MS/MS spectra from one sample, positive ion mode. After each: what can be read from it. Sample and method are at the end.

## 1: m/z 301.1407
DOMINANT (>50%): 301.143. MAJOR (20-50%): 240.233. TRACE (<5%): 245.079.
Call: Composition C16H22NaO4+; not identified further. This ion alone may not settle the call. Retention time: 365 s.

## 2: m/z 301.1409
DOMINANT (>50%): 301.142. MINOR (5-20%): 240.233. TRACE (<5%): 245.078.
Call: Composition C16H22NaO4+; not identified further. This ion alone may not settle the call. Retention time: 375 s.

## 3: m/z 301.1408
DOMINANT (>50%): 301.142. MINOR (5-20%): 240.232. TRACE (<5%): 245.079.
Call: Composition C16H22NaO4+; not identified further. This ion alone may not settle the call. Retention time: 384 s.

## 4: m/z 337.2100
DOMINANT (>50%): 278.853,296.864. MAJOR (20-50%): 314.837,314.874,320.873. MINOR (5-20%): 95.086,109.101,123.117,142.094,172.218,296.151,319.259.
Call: By mass alone: 123.117 C9H15+, 109.101 C8H13+, 95.086 C7H11+. No formula scored well. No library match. Retention time: 395 s.

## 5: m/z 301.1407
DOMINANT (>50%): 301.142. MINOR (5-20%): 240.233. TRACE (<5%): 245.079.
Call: Composition C16H22NaO4+; not identified further. This ion alone may not settle the call. Retention time: 398 s.

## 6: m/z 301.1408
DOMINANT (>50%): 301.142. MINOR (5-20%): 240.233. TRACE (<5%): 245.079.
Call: Composition C16H22NaO4+; not identified further. This ion alone may not settle the call. Retention time: 410 s.

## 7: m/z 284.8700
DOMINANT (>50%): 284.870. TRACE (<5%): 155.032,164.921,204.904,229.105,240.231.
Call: Likely inorganic or metal-containing ion. A better scan would help confirm this. (p = 0.78). Retention time: 417 s.

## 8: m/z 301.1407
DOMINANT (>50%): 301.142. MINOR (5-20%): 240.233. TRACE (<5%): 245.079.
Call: Composition C16H22NaO4+; not identified further. This ion alone may not settle the call. Retention time: 419 s.

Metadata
Instrument: LTQ Velos ETD
Method: LC-MS/MS lipidomics, positive mode
Run type: blank
Title: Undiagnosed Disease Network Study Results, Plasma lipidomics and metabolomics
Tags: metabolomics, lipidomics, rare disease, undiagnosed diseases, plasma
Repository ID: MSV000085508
